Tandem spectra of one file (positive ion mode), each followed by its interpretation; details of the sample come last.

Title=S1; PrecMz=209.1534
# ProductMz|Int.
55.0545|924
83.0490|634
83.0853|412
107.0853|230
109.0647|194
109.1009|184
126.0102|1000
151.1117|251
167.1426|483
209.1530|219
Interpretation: Precursor loses C2H2O to 167.1426. The ion is C13H21O2+. Energy setting: 27.5.

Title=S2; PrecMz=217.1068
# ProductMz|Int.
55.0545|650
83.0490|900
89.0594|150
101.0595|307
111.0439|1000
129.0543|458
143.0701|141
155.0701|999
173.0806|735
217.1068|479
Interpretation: Precursor loses C6H10O5 to 55.0545. Peaks explained: 155.0701 C8H11O3+, 111.0439 C6H7O2+. Likely formula C10H16O5 ([M+H]+, ion C10H17O5+). Energy setting: 27.5.
Ranked candidates: Lactone G (AA-DEG), O=C1CCCCC(=O)OCCOCCO1 as [M+H]+ 0.30; bis(2-hydroxyethyl) hexanedioate, O=C(CCCCC(=O)OCCO)OCCO as [M+H-H2O]+ 0.14; none of these 0.56

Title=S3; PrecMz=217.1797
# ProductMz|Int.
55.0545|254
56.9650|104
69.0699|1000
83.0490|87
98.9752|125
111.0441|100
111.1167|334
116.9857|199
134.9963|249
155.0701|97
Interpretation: Likely formula C12H24O3 ([M+H]+, ion C12H25O3+). Energy setting: 27.5.
Ranked candidates for C12H24O3 [M+H]+: CC(C)C(=O)OCC(C)(C)C(O)C(C)C 0.28; (1-hydroxy-2,2,4-trimethylpentan-3-yl) 2-methylpropanoate, CC(C)C(=O)OC(C(C)C)C(C)(C)CO 0.07; 3-hydroxy-2,4,4-trimethylpentyl 2-methylpropanoate, CC(C)C(=O)OCC(C)C(O)C(C)(C)C 0.03; CC(C)C(=O)OC(C(C)CO)C(C)(C)C 0.03; none of these 0.59

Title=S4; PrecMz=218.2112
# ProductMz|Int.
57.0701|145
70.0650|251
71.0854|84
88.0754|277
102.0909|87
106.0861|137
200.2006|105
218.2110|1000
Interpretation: Precursor loses H2O to 200.2006. [M+H]+ of C12H27NO2; best candidate, uncertain: 2-[2-hydroxyethyl(octyl)amino]ethanol, CCCCCCCCN(CCO)CCO. Class: Organonitrogen compounds. Energy setting: 27.5.
Ranked candidates: 2-[2-hydroxyethyl(octyl)amino]ethanol, CCCCCCCCN(CCO)CCO as [M+H]+ 0.60; Dodecanoic acid, CCCCCCCCCCCC(=O)O as [M+NH4]+ 0.07; none of these 0.33

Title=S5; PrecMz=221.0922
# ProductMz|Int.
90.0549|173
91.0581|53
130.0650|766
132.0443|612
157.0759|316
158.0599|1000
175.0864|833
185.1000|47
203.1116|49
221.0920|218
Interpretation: Precursor loses CH2O2 to 175.0864, CH2O2 + H2O to 157.0759. Peaks explained: 175.0864 C10H11N2O+, 158.0599 C10H8NO+. [M+H]+ of C11H12N2O3; best candidate, uncertain: Oxindolylalanine, NC(CC1C(=O)Nc2ccccc21)C(=O)O. Energy setting: 27.5.
Ranked candidates for C11H12N2O3 [M+H]+: Oxindolylalanine, NC(CC1C(=O)Nc2ccccc21)C(=O)O 0.62; O=C(O)C1CC2c3ccccc3NOC2N1 0.04; 2-(3-amino-2-oxo-3,4-dihydro-1H-quinolin-4-yl)acetic acid, NC1C(=O)Nc2ccccc2C1CC(=O)O 0.04; O=C(O)C1CC2(O)c3ccccc3NC2N1 0.03; none of these 0.27

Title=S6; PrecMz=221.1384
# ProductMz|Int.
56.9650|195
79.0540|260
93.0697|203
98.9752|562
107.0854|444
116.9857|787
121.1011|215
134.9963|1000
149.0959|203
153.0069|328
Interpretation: Best ion formula, uncertain: C10H21O5+. Much of the strong signal is not assigned to this ion. Energy setting: 27.5.

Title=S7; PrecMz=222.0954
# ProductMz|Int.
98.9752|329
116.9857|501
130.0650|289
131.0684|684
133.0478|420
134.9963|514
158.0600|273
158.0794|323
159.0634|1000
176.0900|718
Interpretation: Precursor loses CH2O2 to 176.0900, CH2O2 + H2O to 158.0794. By mass alone: 130.0650 C9H8N+. Commonly read as 130.0650 (indole methylene), though other structures fit. Energy setting: 27.5.

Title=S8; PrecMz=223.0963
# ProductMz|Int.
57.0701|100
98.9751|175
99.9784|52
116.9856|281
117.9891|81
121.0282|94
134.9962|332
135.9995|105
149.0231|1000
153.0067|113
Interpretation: Likely formula C12H14O4 ([M+H]+, ion C12H15O4+). Much of the strong signal is not assigned to this ion. Energy setting: 27.5.

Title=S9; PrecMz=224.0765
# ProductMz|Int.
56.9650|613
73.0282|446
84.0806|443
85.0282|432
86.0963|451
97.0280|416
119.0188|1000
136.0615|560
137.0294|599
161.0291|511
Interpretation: By mass alone: 136.0615 C5H6N5+, 85.0282 C4H5O2+, 73.0282 C3H5O2+. Commonly read as 136.0615 (protonated adenine), though other structures fit. Energy setting: 27.5.

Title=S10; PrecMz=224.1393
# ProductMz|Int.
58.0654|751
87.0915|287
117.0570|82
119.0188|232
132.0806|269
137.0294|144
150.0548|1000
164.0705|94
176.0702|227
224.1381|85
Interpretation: Best ion formula, uncertain: C11H18N3O2+. Energy setting: 27.5.

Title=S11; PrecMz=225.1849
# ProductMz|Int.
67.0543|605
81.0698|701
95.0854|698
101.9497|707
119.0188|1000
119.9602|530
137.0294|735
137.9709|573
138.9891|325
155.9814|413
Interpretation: Best ion formula, uncertain: C14H25O2+. Much of the strong signal is not assigned to this ion. Energy setting: 27.5.

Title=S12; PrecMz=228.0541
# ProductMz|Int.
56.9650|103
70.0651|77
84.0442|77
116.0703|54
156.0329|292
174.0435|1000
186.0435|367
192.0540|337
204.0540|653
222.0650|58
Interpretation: Probably not a sample metabolite as such: calcium adduct ion, CaC8H14NO4+. Energy setting: 27.5.

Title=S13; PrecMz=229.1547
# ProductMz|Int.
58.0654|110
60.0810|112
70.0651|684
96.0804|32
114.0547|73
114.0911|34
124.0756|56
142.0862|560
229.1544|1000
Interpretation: [M]+ of C11H21N2O3; best candidate, uncertain: Tmap, CC(C(=O)N1CCCC1C(=O)[O-])[N+](C)(C)C. Class: Carboxylic acids and derivatives. Energy setting: 27.5.
Ranked candidates for C11H20N2O3 [M]+: Tmap, CC(C(=O)N1CCCC1C(=O)[O-])[N+](C)(C)C 0.70; none of these 0.30

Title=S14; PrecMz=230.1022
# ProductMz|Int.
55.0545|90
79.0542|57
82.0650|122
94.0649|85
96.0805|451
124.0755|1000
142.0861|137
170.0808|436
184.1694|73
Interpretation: Precursor loses C2H4O2 to 170.0808. Assigned ions: 170.0808 C8H12NO3+, 142.0861 C7H12NO2+, 124.0755 C7H10NO+, 96.0805 C6H10N+. Best ion formula, uncertain: C10H16NO5+. Energy setting: 27.5.

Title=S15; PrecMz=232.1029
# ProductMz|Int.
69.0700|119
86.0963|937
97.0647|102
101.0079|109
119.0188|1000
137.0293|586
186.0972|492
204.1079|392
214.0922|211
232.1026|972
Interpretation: Precursor loses H2O to 214.0922, CO to 204.1079, CH2O2 to 186.0972. Energy setting: 27.5.

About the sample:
Source given for the study: Glycine max
Instrument: Q Exactive
Dataset: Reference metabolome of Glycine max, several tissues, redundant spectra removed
